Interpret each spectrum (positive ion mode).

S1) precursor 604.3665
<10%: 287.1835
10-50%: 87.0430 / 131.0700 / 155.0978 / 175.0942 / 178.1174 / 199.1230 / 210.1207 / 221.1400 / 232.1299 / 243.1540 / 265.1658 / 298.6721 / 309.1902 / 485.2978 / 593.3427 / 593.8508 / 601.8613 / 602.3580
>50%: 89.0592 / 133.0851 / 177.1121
The ion is C30H54NO11+. This scan alone may not settle the call. Confidence 0.94. Retention 3.7 min.
Peak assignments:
87.0430: C4H7O2+
89.0592: C4H9O2+
131.0700: C6H11O3+
133.0851: C6H13O3+
177.1121: C8H17O4+
221.1400: C13H19NO2+•
265.1658: C15H23NO3+•
287.1835: C15H27O5+
309.1902: C14H29O7+
485.2978: C25H43NO8+•

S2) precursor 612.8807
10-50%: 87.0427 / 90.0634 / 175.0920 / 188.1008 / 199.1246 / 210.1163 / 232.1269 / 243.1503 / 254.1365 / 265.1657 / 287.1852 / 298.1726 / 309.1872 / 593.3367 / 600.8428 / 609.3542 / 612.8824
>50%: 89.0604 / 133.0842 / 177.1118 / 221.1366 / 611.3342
Low-mass fragments fit 89.0604 C4H9O2+. Commonly read as 89.0604 (polyethylene glycol unit), though other structures fit. Retention 3.7 min.

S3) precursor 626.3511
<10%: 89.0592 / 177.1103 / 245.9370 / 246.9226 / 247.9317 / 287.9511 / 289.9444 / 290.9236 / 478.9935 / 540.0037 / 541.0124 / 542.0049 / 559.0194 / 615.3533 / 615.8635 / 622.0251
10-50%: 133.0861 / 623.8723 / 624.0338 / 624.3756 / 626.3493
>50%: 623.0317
Best ion formula, uncertain: C32H52NO11+. This scan alone may not settle the call. Much of the strong signal is not assigned to this ion. Retention 3.7 min.

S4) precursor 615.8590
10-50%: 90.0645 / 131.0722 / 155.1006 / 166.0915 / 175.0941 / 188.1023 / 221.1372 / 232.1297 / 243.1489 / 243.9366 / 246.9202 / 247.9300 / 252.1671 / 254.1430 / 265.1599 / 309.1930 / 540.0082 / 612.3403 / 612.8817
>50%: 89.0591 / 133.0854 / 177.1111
Low-mass fragments fit 89.0591 C4H9O2+. Commonly read as 89.0591 (polyethylene glycol unit), though other structures fit. Retention 3.7 min.

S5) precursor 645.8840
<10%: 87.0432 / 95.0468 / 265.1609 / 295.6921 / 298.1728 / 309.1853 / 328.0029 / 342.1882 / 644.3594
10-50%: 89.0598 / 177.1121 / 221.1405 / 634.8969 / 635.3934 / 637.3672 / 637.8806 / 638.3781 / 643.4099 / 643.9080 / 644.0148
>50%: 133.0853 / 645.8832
Low-mass fragments fit 89.0598 C4H9O2+, 87.0432 C4H7O2+. Commonly read as 89.0598 (polyethylene glycol unit), though other structures fit. Retention 3.7 min.

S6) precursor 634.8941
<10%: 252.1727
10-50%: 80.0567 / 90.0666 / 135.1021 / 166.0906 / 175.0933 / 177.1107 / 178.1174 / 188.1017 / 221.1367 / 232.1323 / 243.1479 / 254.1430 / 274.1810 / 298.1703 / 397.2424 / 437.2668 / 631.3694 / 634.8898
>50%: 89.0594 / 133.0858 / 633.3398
Low-mass fragments fit 135.1021 C6H15O3+, 89.0594 C4H9O2+. Commonly read as 89.0594 (polyethylene glycol unit), though other structures fit. Retention 3.7 min.

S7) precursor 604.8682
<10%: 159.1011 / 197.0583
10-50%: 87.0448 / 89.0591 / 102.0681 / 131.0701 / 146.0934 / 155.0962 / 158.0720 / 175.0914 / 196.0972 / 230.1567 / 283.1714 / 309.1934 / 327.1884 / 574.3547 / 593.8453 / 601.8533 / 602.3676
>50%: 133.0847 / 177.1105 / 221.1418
Low-mass fragments fit 89.0591 C4H9O2+, 87.0448 C4H7O2+. Commonly read as 89.0591 (polyethylene glycol unit), though other structures fit. Retention 3.7 min.

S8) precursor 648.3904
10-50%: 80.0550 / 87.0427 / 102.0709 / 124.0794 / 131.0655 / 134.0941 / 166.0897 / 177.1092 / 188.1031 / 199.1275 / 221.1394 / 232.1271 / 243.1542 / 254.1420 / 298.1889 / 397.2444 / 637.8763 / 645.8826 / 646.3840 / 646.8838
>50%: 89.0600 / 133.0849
Best ion formula, uncertain: C32H58NO12+. This scan alone may not settle the call. Retention 3.7 min.

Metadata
Organism or sample type: Homo sapiens
Instrument: maXis impact HD
Preparation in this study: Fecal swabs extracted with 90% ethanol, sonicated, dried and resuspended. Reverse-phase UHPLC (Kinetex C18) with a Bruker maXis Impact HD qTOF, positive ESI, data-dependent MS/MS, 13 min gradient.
Material: stool (fecal swab)
Method: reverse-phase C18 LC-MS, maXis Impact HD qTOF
Extract: 90% ethanol-water
Project: American Gut Phase 1 - Metabolomics
MassIVE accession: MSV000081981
